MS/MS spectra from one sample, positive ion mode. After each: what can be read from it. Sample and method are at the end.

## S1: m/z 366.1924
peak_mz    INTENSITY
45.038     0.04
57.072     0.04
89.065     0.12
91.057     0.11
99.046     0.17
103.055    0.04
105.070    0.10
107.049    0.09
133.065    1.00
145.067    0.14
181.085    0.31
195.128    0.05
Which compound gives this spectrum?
Ion formula probably C19H28NO6+. This ion alone may not settle the call. tR 809 s.

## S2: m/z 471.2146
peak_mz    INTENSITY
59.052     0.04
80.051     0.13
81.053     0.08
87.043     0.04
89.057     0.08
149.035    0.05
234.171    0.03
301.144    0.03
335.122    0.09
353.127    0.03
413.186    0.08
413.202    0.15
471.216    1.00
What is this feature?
Low-mass fragments fit 87.043 C4H7O2+, 80.051 C5H6N+. tR 844 s.

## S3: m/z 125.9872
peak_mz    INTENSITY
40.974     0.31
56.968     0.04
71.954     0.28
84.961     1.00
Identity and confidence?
Likely inorganic or metal-containing ion. tR 848 s.

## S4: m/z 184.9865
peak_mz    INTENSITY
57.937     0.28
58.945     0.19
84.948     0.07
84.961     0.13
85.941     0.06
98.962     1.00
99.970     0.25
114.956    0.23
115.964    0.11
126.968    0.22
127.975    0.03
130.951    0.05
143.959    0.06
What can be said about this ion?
Likely inorganic or metal-containing ion. tR 848 s.

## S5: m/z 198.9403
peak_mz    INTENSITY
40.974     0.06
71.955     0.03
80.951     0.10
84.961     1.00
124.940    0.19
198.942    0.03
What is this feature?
Likely inorganic or metal-containing ion. tR 848 s.

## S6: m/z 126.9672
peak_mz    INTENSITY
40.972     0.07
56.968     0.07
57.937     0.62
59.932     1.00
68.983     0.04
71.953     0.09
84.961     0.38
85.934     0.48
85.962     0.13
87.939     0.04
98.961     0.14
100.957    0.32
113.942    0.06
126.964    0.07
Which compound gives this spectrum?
Likely inorganic or metal-containing ion. tR 849 s.

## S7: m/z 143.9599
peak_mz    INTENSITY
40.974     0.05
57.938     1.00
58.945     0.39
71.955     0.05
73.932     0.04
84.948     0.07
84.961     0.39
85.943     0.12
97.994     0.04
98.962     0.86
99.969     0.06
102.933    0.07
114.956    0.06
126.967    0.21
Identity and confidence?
Likely inorganic or metal-containing ion. tR 849 s.

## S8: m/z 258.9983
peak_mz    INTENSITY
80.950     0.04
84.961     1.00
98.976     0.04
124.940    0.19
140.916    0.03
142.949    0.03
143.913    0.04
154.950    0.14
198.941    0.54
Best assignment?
Likely inorganic or metal-containing ion. tR 849 s.

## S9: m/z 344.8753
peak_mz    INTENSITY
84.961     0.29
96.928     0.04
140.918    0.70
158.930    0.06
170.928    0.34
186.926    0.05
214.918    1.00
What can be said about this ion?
Likely inorganic or metal-containing ion. tR 849 s.

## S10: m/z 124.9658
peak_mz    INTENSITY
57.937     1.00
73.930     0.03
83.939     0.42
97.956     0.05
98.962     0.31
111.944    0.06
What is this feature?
Likely inorganic or metal-containing ion. tR 849 s.

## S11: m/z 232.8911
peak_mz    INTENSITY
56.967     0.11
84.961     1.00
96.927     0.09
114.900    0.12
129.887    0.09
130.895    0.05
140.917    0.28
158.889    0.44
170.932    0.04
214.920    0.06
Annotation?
Likely inorganic or metal-containing ion. tR 849 s.

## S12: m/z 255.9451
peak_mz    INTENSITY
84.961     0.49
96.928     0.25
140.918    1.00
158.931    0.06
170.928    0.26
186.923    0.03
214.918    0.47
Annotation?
Likely inorganic or metal-containing ion. tR 849 s.

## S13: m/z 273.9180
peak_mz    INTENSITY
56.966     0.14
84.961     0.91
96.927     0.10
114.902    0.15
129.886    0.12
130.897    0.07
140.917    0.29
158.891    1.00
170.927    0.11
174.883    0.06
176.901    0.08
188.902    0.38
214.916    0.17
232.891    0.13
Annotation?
Likely inorganic or metal-containing ion. tR 850 s.

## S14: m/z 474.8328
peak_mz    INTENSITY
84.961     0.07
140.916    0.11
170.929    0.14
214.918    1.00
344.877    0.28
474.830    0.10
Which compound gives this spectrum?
Likely inorganic or metal-containing ion. tR 850 s.

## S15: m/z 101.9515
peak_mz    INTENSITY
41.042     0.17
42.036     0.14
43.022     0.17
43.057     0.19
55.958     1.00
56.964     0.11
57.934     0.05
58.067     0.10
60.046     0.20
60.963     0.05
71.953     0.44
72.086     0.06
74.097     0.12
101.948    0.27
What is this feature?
No confident match or formula. tR 850 s.

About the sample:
Source given for the study: unidentified soil organisms
Acquired on: TripleTOF 5600
Study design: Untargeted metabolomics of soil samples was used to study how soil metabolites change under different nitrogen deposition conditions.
Method: positive mode, TripleTOF 5600
Material: soil
Dataset: Nitrogen deposition soil samples
Keywords: untargeted soil metabolomics
Accession: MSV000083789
